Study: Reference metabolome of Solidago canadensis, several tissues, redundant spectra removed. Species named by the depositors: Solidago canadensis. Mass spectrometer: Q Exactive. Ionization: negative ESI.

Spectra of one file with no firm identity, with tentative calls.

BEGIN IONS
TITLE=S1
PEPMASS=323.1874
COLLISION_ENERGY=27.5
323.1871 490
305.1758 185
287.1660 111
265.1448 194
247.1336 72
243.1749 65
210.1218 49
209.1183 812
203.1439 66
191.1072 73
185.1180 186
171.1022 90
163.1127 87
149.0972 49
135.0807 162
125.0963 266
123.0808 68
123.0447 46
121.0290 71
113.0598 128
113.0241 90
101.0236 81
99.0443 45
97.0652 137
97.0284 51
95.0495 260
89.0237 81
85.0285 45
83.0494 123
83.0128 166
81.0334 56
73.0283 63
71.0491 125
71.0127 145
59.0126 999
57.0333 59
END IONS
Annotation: Neutral losses: 2 H2O to 287.1660. Low-mass fragments fit 113.0241 C5H5O3-.

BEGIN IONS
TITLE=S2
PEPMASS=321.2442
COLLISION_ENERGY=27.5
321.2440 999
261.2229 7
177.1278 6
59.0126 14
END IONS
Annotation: Ion formula probably C20H33O3-.

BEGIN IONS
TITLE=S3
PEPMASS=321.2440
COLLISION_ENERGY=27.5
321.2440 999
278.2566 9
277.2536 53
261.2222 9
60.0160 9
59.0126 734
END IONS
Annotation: The ion is C20H33O3-.

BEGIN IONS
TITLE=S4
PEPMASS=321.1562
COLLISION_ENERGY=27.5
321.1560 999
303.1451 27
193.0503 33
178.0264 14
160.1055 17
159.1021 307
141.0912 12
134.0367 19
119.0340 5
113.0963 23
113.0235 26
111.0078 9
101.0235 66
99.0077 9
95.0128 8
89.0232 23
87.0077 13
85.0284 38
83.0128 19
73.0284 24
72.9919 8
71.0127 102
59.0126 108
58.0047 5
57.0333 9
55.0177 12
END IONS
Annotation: Tentative formulas, best first: C15H21N4O4- (92% of fragment height).

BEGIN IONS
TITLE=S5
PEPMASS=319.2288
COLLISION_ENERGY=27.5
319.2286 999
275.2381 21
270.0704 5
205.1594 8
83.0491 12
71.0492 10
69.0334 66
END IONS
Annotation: The ion is C20H31O3-.

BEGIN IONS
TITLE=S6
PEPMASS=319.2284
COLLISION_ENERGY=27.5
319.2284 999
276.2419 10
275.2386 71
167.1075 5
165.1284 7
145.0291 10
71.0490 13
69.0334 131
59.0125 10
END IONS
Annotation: The ion is C20H31O3-.

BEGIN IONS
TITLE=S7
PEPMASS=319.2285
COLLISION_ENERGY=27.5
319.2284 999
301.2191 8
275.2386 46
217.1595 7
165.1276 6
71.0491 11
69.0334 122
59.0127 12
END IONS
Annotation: The ion is C20H31O3-.

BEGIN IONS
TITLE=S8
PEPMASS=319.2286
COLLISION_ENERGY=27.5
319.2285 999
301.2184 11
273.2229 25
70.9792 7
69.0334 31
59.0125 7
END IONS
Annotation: The ion is C20H31O3-.
